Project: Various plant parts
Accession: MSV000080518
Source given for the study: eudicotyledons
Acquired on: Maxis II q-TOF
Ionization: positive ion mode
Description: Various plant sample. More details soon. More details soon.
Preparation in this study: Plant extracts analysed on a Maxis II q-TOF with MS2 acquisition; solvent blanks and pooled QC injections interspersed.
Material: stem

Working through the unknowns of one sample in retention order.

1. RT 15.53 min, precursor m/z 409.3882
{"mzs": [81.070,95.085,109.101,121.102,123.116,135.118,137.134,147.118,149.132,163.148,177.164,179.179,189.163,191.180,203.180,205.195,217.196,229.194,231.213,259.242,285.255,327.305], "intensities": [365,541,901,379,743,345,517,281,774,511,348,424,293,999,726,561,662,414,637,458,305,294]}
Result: The ion at 205.195 would be the monomer if this is a proton-bound dimer. By mass alone: 163.148 C12H19+, 137.134 C10H17+, 135.118 C10H15+, 121.102 C9H13+.

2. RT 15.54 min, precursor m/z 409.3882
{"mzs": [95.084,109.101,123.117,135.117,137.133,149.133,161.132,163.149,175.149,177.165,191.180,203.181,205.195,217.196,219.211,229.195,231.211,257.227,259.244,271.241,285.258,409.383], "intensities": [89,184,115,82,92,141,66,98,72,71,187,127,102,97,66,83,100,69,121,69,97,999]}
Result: The ion at 205.195 would be the monomer if this is a proton-bound dimer. By mass alone: 163.149 C12H19+, 137.133 C10H17+, 135.117 C10H15+, 123.117 C9H15+.

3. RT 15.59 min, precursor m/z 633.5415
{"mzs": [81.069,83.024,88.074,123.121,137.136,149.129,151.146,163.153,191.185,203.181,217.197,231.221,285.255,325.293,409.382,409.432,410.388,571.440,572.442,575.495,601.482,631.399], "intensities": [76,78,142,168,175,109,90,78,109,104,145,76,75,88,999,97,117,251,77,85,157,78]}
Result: By mass alone: 163.153 C6H19N4O+, 88.074 C4H10NO+, 83.024 C3H3N2O+.

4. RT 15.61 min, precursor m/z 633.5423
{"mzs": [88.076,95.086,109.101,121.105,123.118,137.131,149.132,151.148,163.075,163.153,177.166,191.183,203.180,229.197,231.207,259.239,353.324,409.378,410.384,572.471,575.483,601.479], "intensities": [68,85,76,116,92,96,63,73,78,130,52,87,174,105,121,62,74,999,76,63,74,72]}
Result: By mass alone: 123.118 C9H15+, 88.076 C4H10NO+.

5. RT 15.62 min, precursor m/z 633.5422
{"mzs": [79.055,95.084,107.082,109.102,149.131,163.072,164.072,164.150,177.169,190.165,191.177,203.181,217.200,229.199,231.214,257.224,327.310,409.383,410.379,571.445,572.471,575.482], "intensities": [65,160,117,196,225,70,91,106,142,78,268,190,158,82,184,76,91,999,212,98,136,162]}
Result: By mass alone: 109.102 C8H13+, 79.055 C6H7+.

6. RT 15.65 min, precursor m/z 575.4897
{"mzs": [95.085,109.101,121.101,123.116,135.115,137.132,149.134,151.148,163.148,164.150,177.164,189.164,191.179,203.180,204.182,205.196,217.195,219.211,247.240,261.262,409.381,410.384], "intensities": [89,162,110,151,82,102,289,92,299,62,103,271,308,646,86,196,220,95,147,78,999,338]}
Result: C40H63O2+; most likely C40H62O2 as [M+H]+. No structure assigned. Confidence 0.82.
Fragment ions: m/z 409.381 C30H49+; m/z 247.240 C18H31+; m/z 219.211 C16H27+; m/z 217.195 C16H25+; m/z 205.196 C15H25+; m/z 203.180 C15H23+; m/z 191.179 C14H23+; m/z 189.164 C14H21+; m/z 177.164 C13H21+; m/z 163.148 C12H19+; m/z 151.148 C11H19+; m/z 149.134 C11H17+; m/z 137.132 C10H17+; m/z 135.115 C10H15+; m/z 123.116 C9H15+; m/z 121.101 C9H13+; m/z 109.101 C8H13+; m/z 95.085 C7H11+

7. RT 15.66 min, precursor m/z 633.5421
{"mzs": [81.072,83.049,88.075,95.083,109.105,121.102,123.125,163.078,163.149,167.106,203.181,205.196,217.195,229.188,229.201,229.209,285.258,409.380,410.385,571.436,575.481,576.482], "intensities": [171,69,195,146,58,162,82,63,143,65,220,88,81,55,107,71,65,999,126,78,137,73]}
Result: By mass alone: 163.149 C12H19+, 121.102 C9H13+, 88.075 C4H10NO+.

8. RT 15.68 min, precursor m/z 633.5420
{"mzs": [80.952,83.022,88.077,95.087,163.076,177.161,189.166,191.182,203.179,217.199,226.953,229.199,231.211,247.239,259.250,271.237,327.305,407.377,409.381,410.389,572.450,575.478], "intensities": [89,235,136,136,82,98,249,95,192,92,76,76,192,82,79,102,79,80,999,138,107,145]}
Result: By mass alone: 88.077 C4H10NO+, 83.022 C3H3N2O+.

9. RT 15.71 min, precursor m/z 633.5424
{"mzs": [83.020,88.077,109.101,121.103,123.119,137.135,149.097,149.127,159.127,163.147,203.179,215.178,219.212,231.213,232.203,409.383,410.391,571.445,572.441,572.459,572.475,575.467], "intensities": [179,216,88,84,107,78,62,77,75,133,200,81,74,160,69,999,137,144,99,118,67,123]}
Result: By mass alone: 149.127 C6H17N2O2+, 88.077 C4H10NO+.

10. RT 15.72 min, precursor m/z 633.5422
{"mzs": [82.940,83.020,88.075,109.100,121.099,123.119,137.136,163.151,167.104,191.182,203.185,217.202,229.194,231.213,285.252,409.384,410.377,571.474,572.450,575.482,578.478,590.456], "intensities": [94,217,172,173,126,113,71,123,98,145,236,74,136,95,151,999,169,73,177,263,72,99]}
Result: By mass alone: 88.075 C4H10NO+.

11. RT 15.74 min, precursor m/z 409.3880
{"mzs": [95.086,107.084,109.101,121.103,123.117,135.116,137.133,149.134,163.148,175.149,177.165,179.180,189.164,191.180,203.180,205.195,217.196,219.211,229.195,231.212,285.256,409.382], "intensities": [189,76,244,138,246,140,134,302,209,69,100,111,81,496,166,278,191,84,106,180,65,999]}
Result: The ion at 205.195 would be the monomer if this is a proton-bound dimer. By mass alone: 149.134 C11H17+, 137.133 C10H17+, 123.117 C9H15+.

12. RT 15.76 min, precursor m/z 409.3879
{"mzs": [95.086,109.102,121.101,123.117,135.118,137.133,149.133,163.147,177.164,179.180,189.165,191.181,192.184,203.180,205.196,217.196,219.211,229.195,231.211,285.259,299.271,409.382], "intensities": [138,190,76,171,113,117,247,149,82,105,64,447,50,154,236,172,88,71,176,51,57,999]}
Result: The ion is C30H49+. A better scan would help confirm this. Confidence 0.90.
Fragment ions: m/z 409.382 C30H49+ precursor; m/z 299.271 C22H35+; m/z 285.259 C21H33+; m/z 231.211 C17H27+; m/z 229.195 C17H25+; m/z 219.211 C16H27+; m/z 217.196 C16H25+; m/z 205.196 C15H25+; m/z 203.180 C15H23+; m/z 191.181 C14H23+; m/z 189.165 C14H21+; m/z 179.180 C13H23+; m/z 177.164 C13H21+; m/z 163.147 C12H19+; m/z 149.133 C11H17+; m/z 137.133 C10H17+; m/z 135.118 C10H15+; m/z 123.117 C9H15+; m/z 121.101 C9H13+; m/z 109.102 C8H13+; m/z 95.086 C7H11+

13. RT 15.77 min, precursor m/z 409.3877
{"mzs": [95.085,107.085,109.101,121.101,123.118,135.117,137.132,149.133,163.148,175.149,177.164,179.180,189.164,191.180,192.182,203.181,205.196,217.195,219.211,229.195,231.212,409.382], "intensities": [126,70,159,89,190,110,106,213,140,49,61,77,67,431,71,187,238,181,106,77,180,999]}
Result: Ion formula probably C30H49+. A better scan would help confirm this. Confidence 0.89.
Fragment ions: m/z 409.382 C30H49+ precursor; m/z 231.212 C17H27+; m/z 229.195 C17H25+; m/z 219.211 C16H27+; m/z 217.195 C16H25+; m/z 205.196 C15H25+; m/z 203.181 C15H23+; m/z 191.180 C14H23+; m/z 189.164 C14H21+; m/z 179.180 C13H23+; m/z 177.164 C13H21+; m/z 175.149 C13H19+; m/z 163.148 C12H19+; m/z 149.133 C11H17+; m/z 137.132 C10H17+; m/z 135.117 C10H15+; m/z 123.118 C9H15+; m/z 121.101 C9H13+; m/z 109.101 C8H13+; m/z 107.085 C8H11+; m/z 95.085 C7H11+

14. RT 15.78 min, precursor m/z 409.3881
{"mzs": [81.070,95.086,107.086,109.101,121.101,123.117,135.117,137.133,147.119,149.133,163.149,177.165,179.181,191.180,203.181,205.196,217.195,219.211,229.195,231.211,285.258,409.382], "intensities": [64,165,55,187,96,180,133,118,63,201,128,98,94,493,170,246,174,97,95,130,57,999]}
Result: The ion at 205.196 would be the monomer if this is a proton-bound dimer. By mass alone: 163.149 C12H19+, 137.133 C10H17+, 107.086 C8H11+, 95.086 C7H11+.

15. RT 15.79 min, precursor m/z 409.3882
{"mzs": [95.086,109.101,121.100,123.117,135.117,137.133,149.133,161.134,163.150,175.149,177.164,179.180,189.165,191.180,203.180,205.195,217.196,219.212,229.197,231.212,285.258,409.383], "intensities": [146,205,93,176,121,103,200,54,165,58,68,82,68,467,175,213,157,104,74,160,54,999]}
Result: By mass alone: 163.150 C12H19+, 149.133 C11H17+, 137.133 C10H17+, 135.117 C10H15+, 123.117 C9H15+.

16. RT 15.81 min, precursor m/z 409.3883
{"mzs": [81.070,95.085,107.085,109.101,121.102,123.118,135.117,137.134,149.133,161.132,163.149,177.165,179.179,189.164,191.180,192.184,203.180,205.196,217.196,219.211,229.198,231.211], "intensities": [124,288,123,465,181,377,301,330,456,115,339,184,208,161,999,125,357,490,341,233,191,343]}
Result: By mass alone: 163.149 C12H19+, 149.133 C11H17+, 137.134 C10H17+, 135.117 C10H15+, 123.118 C9H15+, 121.102 C9H13+.

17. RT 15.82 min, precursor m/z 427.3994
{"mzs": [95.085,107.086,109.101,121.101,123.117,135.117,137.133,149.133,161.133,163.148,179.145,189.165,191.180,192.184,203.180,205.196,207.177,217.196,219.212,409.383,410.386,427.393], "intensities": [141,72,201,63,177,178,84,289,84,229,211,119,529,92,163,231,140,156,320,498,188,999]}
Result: By mass alone: 163.148 C12H19+, 149.133 C11H17+, 137.133 C10H17+, 107.086 C8H11+.

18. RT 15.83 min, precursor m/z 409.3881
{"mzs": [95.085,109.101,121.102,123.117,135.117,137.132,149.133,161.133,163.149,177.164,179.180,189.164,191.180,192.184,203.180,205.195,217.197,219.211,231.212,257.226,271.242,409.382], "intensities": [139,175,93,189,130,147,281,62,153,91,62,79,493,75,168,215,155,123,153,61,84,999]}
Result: By mass alone: 163.149 C12H19+, 149.133 C11H17+, 123.117 C9H15+, 121.102 C9H13+.

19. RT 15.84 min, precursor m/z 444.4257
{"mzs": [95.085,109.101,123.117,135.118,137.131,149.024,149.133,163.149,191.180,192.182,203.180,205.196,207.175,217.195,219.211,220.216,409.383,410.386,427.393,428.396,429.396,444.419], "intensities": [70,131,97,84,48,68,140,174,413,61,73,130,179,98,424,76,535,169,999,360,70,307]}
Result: By mass alone: 163.149 C12H19+, 135.118 C10H15+, 123.117 C9H15+.

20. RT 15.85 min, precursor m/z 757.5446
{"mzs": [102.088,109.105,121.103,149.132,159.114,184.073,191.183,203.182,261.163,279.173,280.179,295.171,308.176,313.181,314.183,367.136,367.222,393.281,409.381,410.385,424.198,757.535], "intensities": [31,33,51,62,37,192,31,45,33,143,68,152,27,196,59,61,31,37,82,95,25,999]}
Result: By mass alone: 121.103 C9H13+.

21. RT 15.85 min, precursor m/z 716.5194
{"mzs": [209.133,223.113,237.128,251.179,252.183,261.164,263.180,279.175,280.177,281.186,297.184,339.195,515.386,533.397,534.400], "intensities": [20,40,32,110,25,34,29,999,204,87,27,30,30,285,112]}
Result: Formula candidates: C39H75NO8P+, score 0.25.

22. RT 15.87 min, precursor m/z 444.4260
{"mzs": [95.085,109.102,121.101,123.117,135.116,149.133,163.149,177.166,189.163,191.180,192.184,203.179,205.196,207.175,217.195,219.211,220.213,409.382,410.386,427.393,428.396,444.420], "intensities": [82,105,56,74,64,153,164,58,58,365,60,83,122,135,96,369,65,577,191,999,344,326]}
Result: By mass alone: 163.149 C12H19+, 149.133 C11H17+, 123.117 C9H15+, 109.102 C8H13+.
